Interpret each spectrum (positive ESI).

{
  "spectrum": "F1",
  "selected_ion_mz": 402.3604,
  "peaks": {"121.0647": [55, "C8H9O+"], "124.0896": 83, "128.9868": 60, "155.0204": 64, "158.0987": 54, "175.0419": 77, "186.8160": 44, "190.0169": 57, "236.0000": 55, "243.1018": 38, "265.8799": 51, "275.1518": 51, "279.0027": 44, "280.9646": 43, "283.2282": 109, "283.2654": [999, "C18H35O2+"], "284.2550": 126, "285.2637": 41, "298.0591": 55, "298.9893": 60, "330.0416": 41, "345.1980": 78, "348.9299": 38, "349.8311": 52, "354.9326": 38, "360.7724": 72, "369.2887": 54, "402.3576": [740, "precursor"]}
}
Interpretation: Best ion formula, uncertain: C23H48NO4+. A better scan would help confirm this. Observed at 321 s.

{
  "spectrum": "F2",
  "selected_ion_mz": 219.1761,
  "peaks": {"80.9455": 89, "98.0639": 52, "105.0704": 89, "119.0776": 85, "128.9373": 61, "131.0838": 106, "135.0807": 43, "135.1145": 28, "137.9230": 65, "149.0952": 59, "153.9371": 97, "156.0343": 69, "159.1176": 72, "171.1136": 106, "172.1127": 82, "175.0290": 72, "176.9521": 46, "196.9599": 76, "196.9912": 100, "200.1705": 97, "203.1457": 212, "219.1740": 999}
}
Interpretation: Best ion formula, uncertain: C15H23O+. A better scan would help confirm this. Observed at 330 s.

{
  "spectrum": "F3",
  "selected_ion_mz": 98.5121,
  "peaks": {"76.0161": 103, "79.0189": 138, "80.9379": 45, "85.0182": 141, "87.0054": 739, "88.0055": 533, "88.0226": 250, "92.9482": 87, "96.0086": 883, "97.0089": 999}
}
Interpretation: No formula scored well. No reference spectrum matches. Observed at 317 s.

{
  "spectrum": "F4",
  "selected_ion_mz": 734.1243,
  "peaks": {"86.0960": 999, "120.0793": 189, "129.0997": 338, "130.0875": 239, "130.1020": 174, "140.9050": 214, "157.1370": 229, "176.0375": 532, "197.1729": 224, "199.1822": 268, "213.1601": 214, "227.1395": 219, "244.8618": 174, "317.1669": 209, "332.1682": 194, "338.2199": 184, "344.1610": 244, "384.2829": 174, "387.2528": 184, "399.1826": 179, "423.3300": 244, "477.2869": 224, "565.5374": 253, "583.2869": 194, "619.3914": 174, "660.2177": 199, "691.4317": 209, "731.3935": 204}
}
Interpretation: No formula scored well. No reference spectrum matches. Observed at 335 s.

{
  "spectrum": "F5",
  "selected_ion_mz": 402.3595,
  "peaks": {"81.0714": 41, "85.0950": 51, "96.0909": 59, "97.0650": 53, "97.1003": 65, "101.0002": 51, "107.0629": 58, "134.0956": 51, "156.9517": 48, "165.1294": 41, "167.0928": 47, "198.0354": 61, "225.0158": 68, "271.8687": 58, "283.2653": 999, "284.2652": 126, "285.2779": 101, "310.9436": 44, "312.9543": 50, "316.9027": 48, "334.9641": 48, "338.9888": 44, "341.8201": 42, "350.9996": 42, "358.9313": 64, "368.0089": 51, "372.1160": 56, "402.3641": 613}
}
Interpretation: Candidate ion formulas, none certain: C23H48NO4+ (score 0.49, explains 40%). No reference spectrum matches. Observed at 322 s.

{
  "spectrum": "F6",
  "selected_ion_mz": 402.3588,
  "peaks": {"81.0695": [77, "C6H9+"], "90.0580": 136, "123.1172": [65, "C9H15+"], "129.0474": 71, "136.0520": 83, "175.0191": 73, "186.1244": 83, "189.0204": 59, "205.0711": 71, "212.9602": 73, "216.8842": 79, "229.9207": 57, "241.1298": 55, "244.1111": 59, "273.1466": 63, "283.0960": 75, "283.2006": 61, "283.2629": [999, "C18H35O2+"], "284.2683": 336, "301.9161": 122, "307.0815": 59, "315.9556": 53, "344.1236": 59, "381.1718": 79, "383.0713": 55, "390.2326": 69, "397.3328": 112, "402.3569": [468, "precursor"]}
}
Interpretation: Best ion formula, uncertain: C23H48NO4+. Observed at 321 s.

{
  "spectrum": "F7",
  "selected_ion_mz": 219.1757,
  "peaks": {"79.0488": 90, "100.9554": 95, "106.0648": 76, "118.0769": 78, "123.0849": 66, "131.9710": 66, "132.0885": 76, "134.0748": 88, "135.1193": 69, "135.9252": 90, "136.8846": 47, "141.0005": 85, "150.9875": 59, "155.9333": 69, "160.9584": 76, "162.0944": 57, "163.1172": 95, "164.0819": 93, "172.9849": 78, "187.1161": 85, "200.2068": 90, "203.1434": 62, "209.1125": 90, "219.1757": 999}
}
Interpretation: Best ion formula, uncertain: C15H23O+. A better scan would help confirm this. Observed at 331 s.

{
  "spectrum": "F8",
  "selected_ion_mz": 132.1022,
  "peaks": {"86.0963": [999, "C5H12N+ (CH2O2 lost)"], "88.0052": 107, "95.0506": 48, "113.9632": 68, "114.0549": 51, "115.9434": 56, "116.9710": 75, "132.1029": [576, "precursor"]}
}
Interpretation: Tentatively Leucine, CC(C)CC(N)C(=O)O or a related isomer (C6H13NO2, [M+H]+). Likely class: Carboxylic acids and derivatives. A better scan would help confirm this. Observed at 322 s.
Chance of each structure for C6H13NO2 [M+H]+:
- Leucine, CC(C)CC(N)C(=O)O (0.59)
- Isoleucine, CCC(C)C(N)C(=O)O (0.05)
- not listed (0.36)

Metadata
MS platform: maXis
Preparation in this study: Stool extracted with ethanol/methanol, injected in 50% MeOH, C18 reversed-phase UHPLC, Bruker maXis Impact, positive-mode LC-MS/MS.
Run type: pooled QC
Project: CMI - UVA Fecal Metabolomics 10.11.2018
Accession: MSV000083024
